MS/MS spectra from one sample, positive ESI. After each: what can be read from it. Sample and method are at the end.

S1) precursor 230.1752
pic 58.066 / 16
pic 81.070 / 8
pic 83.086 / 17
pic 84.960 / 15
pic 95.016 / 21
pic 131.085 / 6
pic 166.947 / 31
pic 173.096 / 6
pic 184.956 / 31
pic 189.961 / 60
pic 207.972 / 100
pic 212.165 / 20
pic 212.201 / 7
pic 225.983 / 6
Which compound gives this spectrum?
Ion formula probably C12H24NO3+. This spectrum alone may not be enough to confirm it. Much of the strong signal is not assigned to this ion. Retention 129 s.

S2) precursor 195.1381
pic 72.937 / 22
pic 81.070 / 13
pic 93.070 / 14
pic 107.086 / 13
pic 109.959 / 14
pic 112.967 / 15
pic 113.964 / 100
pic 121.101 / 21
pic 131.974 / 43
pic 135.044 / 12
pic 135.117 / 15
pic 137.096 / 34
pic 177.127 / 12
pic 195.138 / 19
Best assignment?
Ion formula C12H19O2+; adduct and structure open. Retention 130 s.

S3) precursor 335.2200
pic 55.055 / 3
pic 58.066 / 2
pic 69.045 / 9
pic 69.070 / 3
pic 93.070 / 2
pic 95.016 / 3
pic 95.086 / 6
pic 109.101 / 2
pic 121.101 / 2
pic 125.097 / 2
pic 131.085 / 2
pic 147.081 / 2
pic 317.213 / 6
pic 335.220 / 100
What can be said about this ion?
Ion formula probably C18H32NaO4+. This spectrum alone may not be enough to confirm it. (p = 0.77). Retention 131 s.
Possible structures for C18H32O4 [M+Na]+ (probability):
- 9-hydroxy-9-[(1E,3Z)-nona-1,3-dienoxy]nonanoic acid, CCCCCC=CC=COC(O)CCCCCCCC(=O)O (0.05)
- other (0.95)
Peak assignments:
- 55.055: C4H7+
- 69.070: C5H9+
- 93.070: C7H9+
- 95.086: C7H11+
- 109.101: C8H13+
- 121.101: C9H13+
- 125.097: C8H13O+
- 131.085: C10H11+
- 147.081: C10H11O+ (loss of C8H21NaO3)
- 335.220: C18H32NaO4+ (precursor)

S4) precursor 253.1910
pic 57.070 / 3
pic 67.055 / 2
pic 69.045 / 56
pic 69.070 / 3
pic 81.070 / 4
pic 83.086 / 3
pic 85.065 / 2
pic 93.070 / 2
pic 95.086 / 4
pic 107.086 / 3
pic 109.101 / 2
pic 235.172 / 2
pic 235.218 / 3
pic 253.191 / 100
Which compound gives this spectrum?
Ion formula probably C14H25N2O2+. (p = 0.70). Retention 131 s.
Possible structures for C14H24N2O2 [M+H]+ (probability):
- 11-imidazol-1-ylundecanoic acid, O=C(O)CCCCCCCCCCn1ccnc1 (0.11)
- other (0.89)
Peak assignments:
- 57.070: C4H9+ (loss of C10H16N2O2)
- 69.045: C3H5N2+ (loss of C11H20O2)
- 69.070: C5H9+ (loss of C9H16N2O2)
- 81.070: C6H9+ (loss of C8H16N2O2)
- 83.086: C6H11+ (loss of C8H14N2O2)
- 85.065: C5H9O+ (loss of C9H16N2O)
- 95.086: C7H11+ (loss of C7H14N2O2)
- 107.086: C8H11+ (loss of C6H14N2O2)
- 253.191: C14H25N2O2+ (precursor)

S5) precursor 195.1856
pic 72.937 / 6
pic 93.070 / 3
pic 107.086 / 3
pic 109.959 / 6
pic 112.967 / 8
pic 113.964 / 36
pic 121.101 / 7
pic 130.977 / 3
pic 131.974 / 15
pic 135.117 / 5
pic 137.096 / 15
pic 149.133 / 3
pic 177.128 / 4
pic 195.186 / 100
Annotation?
Not annotated. Retention 131 s.

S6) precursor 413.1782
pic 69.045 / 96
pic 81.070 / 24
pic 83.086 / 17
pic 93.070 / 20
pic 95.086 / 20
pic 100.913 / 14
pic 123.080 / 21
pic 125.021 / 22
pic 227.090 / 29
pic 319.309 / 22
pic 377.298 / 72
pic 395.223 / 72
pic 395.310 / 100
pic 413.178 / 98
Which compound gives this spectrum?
Not annotated. Retention 132 s.

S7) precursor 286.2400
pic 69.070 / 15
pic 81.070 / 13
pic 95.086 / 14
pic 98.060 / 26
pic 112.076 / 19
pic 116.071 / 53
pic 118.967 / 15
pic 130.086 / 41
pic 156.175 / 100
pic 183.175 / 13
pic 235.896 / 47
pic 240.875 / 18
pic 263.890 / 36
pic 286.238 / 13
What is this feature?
No annotation. Retention 132 s.

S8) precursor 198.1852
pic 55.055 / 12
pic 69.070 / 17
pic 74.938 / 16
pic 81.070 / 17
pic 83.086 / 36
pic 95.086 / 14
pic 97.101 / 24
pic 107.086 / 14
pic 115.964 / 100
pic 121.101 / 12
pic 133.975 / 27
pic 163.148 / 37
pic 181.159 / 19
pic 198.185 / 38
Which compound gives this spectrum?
Ion formula C12H24NO+; adduct and structure open. (p = 0.99). Retention 133 s.
Peak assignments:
- 55.055: C4H7+ (loss of C8H17NO)
- 69.070: C5H9+ (loss of C7H15NO)
- 81.070: C6H9+ (loss of C6H15NO)
- 83.086: C6H11+ (loss of C6H13NO)
- 95.086: C7H11+ (loss of C5H13NO)
- 97.101: C7H13+ (loss of C5H11NO)
- 107.086: C8H11+ (loss of C4H13NO)
- 121.101: C9H13+ (loss of C3H11NO)
- 163.148: C12H19+ (loss of H2O + NH3)
- 181.159: C12H21O+ (loss of NH3)
- 198.185: C12H24NO+ (precursor)

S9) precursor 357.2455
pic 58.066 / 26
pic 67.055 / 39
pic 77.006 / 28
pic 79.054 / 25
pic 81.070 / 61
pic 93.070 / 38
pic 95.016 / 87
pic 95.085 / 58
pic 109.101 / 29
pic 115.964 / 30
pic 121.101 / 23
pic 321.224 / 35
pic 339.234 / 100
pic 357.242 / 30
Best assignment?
Neutral losses: H2O to 339.234, 2 H2O to 321.224. Retention 133 s.

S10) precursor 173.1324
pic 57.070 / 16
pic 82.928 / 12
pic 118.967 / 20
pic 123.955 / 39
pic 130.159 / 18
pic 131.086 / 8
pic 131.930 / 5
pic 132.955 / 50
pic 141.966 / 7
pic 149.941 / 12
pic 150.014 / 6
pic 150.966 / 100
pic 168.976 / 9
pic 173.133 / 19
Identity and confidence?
Ion formula probably C13H17+. This spectrum alone may not be enough to confirm it. Much of the strong signal is not assigned to this ion. Retention 133 s.

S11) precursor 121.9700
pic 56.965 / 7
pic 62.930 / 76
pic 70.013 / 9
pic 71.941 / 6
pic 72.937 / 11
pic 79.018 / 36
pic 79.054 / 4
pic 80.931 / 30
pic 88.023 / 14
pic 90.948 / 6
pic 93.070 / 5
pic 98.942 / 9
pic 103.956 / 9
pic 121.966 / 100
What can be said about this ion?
Likely inorganic or metal-containing ion. (p = 0.80). Retention 134 s.

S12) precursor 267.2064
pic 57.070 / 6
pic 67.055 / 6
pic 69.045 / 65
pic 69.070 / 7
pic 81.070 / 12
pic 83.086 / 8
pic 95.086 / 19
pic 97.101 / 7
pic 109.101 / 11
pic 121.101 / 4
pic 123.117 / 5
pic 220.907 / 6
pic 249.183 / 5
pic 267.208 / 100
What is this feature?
Ion formula probably C15H27N2O2+. (p = 0.57). Retention 134 s.
Peak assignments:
- 57.070: C4H9+
- 67.055: C5H7+
- 69.045: C3H5N2+ (loss of C12H22O2)
- 69.070: C5H9+ (loss of C10H18N2O2)
- 81.070: C6H9+ (loss of C9H18N2O2)
- 83.086: C6H11+ (loss of C9H16N2O2)
- 95.086: C7H11+ (loss of C8H16N2O2)
- 97.101: C7H13+ (loss of C8H14N2O2)
- 109.101: C8H13+ (loss of C7H14N2O2)
- 121.101: C9H13+ (loss of C6H14N2O2)
- 123.117: C9H15+ (loss of C6H12N2O2)
- 267.208: C15H27N2O2+ (precursor)

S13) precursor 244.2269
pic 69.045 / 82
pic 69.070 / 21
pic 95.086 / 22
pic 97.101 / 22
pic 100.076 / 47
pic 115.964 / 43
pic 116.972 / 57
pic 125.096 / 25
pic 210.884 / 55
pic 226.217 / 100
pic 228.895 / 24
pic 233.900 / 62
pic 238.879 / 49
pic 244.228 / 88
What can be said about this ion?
Ion formula C14H30NO2+; adduct and structure open. Retention 135 s.

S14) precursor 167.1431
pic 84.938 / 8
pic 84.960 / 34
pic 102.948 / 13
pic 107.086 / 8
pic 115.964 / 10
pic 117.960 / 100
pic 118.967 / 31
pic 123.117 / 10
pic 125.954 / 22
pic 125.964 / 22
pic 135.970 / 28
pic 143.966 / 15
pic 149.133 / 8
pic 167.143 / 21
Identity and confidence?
Ion formula probably C11H19O+. Much of the strong signal is not assigned to this ion. Retention 136 s.

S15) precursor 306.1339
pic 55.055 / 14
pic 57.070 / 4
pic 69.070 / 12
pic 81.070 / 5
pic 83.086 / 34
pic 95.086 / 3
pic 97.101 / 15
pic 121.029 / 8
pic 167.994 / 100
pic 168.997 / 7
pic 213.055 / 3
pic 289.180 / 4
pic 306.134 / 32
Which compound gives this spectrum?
Ion formula probably C17H24NS2+. (p = 0.51). Retention 136 s.
Peak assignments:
- 55.055: C4H7+
- 57.070: C4H9+
- 69.070: C5H9+
- 81.070: C6H9+
- 83.086: C6H11+
- 97.101: C7H13+
- 167.994: C7H6NS2+ (loss of C10H18)
- 306.134: C17H24NS2+ (precursor)

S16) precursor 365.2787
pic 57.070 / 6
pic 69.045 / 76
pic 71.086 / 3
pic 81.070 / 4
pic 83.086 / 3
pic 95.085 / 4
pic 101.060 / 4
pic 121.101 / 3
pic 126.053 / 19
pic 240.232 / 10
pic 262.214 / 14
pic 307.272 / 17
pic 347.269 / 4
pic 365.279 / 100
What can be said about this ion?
Ion formula probably C19H38N2NaO3+. Another ion of the same compound would help confirm this. (p = 0.87). Retention 136 s.
Peak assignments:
- 57.070: C4H9+
- 69.045: C3H5N2+
- 71.086: C5H11+
- 81.070: C6H9+
- 83.086: C6H11+
- 95.085: C7H11+
- 101.060: C5H9O2+
- 121.101: C9H13+
- 126.053: C4H9NNaO2+
- 240.232: C15H30NO+ (loss of C4H8NNaO2)
- 262.214: C15H29NNaO+ (loss of C4H9NO2)
- 307.272: C17H36N2NaO+ (loss of C2H2O2)
- 347.269: C19H36N2NaO2+ (loss of H2O)
- 365.279: C19H38N2NaO3+ (precursor)

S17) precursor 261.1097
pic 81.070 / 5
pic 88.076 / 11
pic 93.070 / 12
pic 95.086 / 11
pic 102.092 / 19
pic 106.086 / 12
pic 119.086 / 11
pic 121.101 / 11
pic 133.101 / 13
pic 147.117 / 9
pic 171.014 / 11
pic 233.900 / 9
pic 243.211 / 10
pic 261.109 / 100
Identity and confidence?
Ion formula probably C13H18NaO4+. (p = 0.61). Retention 137 s.
Peak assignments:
- 81.070: C6H9+ (loss of C7H9NaO4)
- 93.070: C7H9+ (loss of C6H9NaO4)
- 95.086: C7H11+ (loss of C6H7NaO4)
- 119.086: C9H11+ (loss of C4H7NaO4)
- 121.101: C9H13+ (loss of C4H5NaO4)
- 133.101: C10H13+ (loss of C3H5NaO4)
- 147.117: C11H15+ (loss of C2H3NaO4)
- 261.109: C13H18NaO4+ (precursor)

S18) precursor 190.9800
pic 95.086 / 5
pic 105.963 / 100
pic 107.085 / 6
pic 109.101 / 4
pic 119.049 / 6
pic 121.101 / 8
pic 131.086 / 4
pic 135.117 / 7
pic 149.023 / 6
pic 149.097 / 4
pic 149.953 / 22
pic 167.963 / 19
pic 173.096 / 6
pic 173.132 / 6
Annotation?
Unassigned. Retention 137 s.

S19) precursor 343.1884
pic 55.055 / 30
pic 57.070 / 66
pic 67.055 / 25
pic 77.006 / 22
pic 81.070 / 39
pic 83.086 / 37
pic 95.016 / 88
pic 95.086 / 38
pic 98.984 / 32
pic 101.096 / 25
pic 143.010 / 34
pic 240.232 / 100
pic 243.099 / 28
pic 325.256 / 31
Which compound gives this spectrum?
No annotation. Retention 138 s.

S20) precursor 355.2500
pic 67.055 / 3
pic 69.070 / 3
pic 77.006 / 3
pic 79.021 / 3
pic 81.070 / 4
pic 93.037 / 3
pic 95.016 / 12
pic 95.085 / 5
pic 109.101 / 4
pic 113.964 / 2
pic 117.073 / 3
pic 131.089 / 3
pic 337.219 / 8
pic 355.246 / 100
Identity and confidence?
No confident match or formula. Retention 139 s.

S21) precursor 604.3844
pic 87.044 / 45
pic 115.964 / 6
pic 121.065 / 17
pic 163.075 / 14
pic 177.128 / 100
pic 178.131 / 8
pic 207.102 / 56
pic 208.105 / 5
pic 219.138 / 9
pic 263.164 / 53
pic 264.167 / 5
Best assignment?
[M+NH4]+ of C34H50O8, probably Cc1cc(CCC(=O)OCCOCCOCCOC(=O)CCc2cc(C)c(O)c(C(C)(C)C)c2)cc(C(C)(C)C)c1O. Class: Benzene and substituted derivatives. (p = 0.85). Retention 139 s.
Possible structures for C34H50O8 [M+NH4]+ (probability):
- Cc1cc(CCC(=O)OCCOCCOCCOC(=O)CCc2cc(C)c(O)c(C(C)(C)C)c2)cc(C(C)(C)C)c1O (0.85)
- other (0.15)
Peak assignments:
- 87.044: C4H7O2+
- 121.065: C8H9O+
- 163.075: C10H11O2+
- 177.128: C12H17O+ (piece *Cc1cc(C)c(O)c(C(C)(C)C)c1)
- 207.102: C12H15O3+
- 219.138: C14H19O2+ (piece *C(=O)CCc1cc(C)c(O)c(C(C)(C)C)c1)
- 263.164: C16H23O3+ (piece *CCOC(=O)CCc1cc(C)c(O)c(C(C)(C)C)c1)

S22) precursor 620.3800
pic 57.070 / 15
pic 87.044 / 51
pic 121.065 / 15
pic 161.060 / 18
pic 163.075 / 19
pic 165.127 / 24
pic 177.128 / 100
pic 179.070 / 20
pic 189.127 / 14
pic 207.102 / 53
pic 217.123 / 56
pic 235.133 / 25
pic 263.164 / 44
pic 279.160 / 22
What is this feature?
Tentative formulas, best first: C34H54NO9+, score 0.70. The first would be C34H50O9 as [M+NH4]+. Assuming C34H54NO9+: main product ions: 279.160 C16H23O4+, 263.164 C16H23O3+, 235.133 C14H19O3+, 217.123 C14H17O2+, 207.102 C12H15O3+, 189.127 C13H17O+, 179.070 C10H11O3+, 177.128 C12H17O+, 165.127 C11H17O+, 163.075 C10H11O2+, 161.060 C10H9O2+, 121.065 C8H9O+, 87.044 C4H7O2+, 57.070 C4H9+. Retention 140 s.

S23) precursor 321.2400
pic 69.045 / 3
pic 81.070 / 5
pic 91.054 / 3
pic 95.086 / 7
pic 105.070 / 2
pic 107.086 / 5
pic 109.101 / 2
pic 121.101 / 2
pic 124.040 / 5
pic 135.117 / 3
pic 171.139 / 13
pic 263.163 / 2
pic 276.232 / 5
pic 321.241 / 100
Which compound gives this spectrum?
Ion formula probably C18H34NaO3+. This spectrum alone may not be enough to confirm it. (p = 0.72). Retention 141 s.
Possible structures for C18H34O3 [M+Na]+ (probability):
- FA 18:1+1O, CCCCCCCCC1OC1CCCCCCCC(=O)O (0.27)
- other (0.73)
Peak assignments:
- 81.070: C6H9+
- 91.054: C7H7+
- 95.086: C7H11+
- 105.070: C8H9+
- 107.086: C8H11+
- 109.101: C8H13+
- 121.101: C9H13+
- 135.117: C10H15+ (loss of C8H19NaO3)
- 171.139: C10H19O2+ (loss of C8H15NaO)
- 321.241: C18H34NaO3+ (precursor)

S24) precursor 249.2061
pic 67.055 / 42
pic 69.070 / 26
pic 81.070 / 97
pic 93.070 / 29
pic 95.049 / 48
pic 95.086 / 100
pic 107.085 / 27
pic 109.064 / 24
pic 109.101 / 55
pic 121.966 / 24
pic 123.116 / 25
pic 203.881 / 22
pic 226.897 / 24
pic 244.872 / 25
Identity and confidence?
Ion formula probably C13H29O4+. (p = 0.59). Retention 141 s.
Peak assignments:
- 67.055: C5H7+ (loss of C8H22O4)
- 69.070: C5H9+ (loss of C8H20O4)
- 81.070: C6H9+ (loss of C7H20O4)
- 93.070: C7H9+ (loss of C6H20O4)
- 95.049: C6H7O+ (loss of C7H22O3)
- 95.086: C7H11+ (loss of C6H18O4)
- 107.085: C8H11+ (loss of C5H18O4)
- 109.064: C7H9O+ (loss of C6H20O3)
- 109.101: C8H13+ (loss of C5H16O4)
- 123.116: C9H15+ (loss of C4H14O4)

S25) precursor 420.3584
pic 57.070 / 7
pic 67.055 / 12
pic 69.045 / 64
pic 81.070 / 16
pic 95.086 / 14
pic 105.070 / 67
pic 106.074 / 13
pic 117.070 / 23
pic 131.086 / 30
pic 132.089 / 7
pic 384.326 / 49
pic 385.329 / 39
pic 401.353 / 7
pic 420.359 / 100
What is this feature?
Unassigned. Retention 141 s.

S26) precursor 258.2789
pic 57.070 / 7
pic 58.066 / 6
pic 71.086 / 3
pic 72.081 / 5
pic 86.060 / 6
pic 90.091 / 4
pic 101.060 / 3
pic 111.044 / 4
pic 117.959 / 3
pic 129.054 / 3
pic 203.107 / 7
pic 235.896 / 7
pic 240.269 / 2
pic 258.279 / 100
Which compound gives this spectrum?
Ion formula C16H36NO+; adduct and structure open. Retention 142 s.

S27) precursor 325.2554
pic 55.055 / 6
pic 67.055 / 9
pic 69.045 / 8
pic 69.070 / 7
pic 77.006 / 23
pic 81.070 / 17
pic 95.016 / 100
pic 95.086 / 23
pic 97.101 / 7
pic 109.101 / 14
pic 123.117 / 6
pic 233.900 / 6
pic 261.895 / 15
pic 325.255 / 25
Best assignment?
Unassigned. Retention 143 s.

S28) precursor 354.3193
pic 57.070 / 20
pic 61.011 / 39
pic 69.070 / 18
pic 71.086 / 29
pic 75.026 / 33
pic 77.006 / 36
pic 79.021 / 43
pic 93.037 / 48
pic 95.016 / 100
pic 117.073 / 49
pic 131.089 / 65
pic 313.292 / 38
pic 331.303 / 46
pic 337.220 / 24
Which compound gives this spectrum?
Not annotated. Retention 143 s.

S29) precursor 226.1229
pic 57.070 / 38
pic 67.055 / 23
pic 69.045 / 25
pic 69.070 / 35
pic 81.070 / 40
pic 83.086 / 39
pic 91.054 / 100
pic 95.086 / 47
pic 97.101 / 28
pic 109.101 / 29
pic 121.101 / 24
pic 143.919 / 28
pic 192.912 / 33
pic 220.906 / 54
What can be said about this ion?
Ion formula probably C15H16NO+. This spectrum alone may not be enough to confirm it. (p = 0.76). Retention 143 s.
Peak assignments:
- 57.070: C4H9+ (loss of C11H7NO)
- 67.055: C5H7+ (loss of C10H9NO)
- 69.070: C5H9+ (loss of C10H7NO)
- 81.070: C6H9+ (loss of C9H7NO)
- 83.086: C6H11+ (loss of C9H5NO)
- 91.054: C7H7+ (loss of C8H9NO)
- 95.086: C7H11+ (loss of C8H5NO)
- 121.101: C9H13+ (loss of C6H3NO)

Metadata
Mass spectrometer: Q Exactive
Study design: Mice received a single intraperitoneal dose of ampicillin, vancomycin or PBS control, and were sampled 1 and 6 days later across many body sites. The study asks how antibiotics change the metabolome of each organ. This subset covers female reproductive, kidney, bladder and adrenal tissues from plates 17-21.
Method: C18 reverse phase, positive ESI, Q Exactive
Run type: blank
Project: ABX 3D Mouse Plates 17-21
Repository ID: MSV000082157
